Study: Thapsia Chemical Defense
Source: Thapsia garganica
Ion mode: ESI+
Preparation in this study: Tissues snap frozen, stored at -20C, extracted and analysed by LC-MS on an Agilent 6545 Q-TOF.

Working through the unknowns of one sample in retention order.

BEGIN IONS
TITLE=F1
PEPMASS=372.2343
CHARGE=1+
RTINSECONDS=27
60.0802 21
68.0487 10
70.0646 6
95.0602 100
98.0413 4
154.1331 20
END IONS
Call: Low-mass fragments fit 95.0602 C5H7N2+, 68.0487 C4H6N+, 60.0802 C3H10N+.

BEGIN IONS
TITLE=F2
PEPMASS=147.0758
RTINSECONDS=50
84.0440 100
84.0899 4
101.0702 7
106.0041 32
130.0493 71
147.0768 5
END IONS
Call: Precursor loses NH3 to 130.0493. Peaks explained: 130.0493 C5H8NO3+, 84.0440 C4H6NO+. Likely Glutamine, NC(=O)CCC(N)C(=O)O (C5H10N2O3, [M+H]+). Class: Carboxylic acids and derivatives. (p = 0.89).
Chance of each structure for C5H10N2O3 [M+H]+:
- Glutamine, NC(=O)CCC(N)C(=O)O (89%)
- other (11%)

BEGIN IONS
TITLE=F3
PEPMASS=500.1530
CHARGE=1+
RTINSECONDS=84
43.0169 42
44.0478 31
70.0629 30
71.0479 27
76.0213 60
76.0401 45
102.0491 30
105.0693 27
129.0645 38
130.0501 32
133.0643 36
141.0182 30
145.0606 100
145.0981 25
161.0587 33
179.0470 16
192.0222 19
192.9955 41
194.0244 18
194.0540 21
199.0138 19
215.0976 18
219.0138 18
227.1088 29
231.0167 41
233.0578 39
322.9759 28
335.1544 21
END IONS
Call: Low-mass fragments fit 130.0501 C5H8NO3+, 76.0401 C2H6NO2+, 43.0169 C2H3O+.

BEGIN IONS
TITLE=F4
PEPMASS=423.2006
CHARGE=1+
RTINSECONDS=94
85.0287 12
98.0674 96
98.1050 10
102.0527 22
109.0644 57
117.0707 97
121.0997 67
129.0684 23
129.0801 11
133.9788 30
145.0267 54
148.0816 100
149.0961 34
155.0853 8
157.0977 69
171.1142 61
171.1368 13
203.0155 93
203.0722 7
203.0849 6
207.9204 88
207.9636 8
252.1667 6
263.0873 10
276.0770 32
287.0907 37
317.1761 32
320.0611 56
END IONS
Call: Low-mass fragments fit 155.0853 C12H11+, 149.0961 C10H13O+, 85.0287 C4H5O2+.

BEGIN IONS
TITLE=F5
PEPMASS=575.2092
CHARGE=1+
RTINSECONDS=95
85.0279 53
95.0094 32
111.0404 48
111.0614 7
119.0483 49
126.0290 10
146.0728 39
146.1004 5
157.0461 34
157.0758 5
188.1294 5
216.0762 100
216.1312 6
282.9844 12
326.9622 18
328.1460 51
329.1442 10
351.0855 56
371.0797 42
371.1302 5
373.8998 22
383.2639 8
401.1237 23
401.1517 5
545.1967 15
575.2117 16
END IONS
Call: Precursor loses CH2O to 545.1967. Peaks explained: 119.0483 C8H7O+, 85.0279 C4H5O2+. Tentative composition C27H36NaO12+. (p = 0.61)

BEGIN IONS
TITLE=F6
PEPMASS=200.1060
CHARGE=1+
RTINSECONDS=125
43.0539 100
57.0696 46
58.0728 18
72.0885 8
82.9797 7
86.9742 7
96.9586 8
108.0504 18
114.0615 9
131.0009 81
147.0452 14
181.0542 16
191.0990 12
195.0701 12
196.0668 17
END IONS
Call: Low-mass fragments fit 57.0696 C4H9+, 43.0539 C3H7+.

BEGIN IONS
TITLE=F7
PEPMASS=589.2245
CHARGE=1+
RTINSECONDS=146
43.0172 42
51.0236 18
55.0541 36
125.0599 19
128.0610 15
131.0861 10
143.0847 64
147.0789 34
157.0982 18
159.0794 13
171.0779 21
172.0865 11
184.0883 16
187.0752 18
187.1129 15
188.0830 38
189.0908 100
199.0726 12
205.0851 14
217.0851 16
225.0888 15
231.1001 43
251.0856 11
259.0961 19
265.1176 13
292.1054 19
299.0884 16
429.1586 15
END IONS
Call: Precursor loses C12H20O10 to 265.1176. Ion C28H38NaO12+, likely [M+Na]+ of C28H38O12; structure open. Another ion of the same compound would help confirm this. (p = 0.85)

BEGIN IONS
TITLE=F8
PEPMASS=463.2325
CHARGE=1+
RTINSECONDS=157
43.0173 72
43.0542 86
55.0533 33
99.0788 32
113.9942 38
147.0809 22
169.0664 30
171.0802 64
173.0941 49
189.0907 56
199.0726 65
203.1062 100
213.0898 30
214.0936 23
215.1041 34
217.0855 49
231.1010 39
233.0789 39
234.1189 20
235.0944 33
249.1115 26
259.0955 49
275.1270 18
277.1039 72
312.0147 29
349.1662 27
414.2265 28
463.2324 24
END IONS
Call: Fragments: 203.1062 C13H15O2+, 43.0542 C3H7+. Tentative composition C25H35O8+. (p = 0.67)

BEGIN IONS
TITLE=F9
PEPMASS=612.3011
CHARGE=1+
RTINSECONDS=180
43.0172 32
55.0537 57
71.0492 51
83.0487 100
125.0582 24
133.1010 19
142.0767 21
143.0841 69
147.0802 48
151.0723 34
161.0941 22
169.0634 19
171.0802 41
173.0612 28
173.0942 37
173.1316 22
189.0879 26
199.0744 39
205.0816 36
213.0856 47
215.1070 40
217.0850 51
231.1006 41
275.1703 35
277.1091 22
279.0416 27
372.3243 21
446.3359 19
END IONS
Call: Assigned ions: 143.0841 C11H11+, 83.0487 C5H7O+. Tentative composition C30H46NO12+. (p = 0.61)

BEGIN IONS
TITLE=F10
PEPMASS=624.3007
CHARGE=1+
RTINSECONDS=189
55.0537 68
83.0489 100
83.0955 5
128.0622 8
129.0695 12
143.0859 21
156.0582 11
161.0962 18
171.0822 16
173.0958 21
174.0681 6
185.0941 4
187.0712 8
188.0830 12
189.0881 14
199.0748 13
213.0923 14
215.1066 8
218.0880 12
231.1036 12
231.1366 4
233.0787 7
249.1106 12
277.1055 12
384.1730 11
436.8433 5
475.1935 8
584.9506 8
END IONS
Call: Fragment formulas: 199.0748 C13H11O2+, 173.0958 C12H13O+, 161.0962 C11H13O+, 143.0859 C11H11+, 83.0489 C5H7O+, 55.0537 C4H7+. Ion C31H46NO12+, likely [M+NH4]+ of C31H42O12; structure open. (p = 0.87)

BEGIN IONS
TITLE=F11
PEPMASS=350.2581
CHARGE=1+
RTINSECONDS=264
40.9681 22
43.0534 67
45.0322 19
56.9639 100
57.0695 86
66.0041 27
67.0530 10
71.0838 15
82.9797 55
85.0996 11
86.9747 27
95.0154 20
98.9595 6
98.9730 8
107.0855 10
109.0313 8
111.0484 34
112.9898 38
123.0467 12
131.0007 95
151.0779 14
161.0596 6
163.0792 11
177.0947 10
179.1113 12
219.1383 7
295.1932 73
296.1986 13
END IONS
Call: Low-mass fragments fit 57.0695 C4H9+, 45.0322 C2H5O+, 43.0534 C3H7+.

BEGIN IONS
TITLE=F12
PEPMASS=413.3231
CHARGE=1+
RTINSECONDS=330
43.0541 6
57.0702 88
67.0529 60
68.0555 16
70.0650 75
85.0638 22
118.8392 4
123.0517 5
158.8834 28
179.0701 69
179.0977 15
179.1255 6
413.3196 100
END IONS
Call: Low-mass fragments fit 70.0650 C4H8N+, 57.0702 C4H9+, 43.0541 C3H7+.
